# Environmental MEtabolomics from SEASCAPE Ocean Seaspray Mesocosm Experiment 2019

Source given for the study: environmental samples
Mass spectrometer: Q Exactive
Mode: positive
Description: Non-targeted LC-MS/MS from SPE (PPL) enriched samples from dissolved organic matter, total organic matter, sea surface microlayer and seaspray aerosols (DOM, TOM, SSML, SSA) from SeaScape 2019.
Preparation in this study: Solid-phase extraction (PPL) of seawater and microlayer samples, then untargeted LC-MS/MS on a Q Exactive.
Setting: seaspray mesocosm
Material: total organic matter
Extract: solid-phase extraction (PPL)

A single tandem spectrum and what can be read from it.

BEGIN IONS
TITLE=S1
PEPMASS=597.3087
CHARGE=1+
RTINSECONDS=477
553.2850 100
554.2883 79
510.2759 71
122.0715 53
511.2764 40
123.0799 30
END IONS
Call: The ion is C25H50NaO14+. Another ion of the same compound would help confirm this.
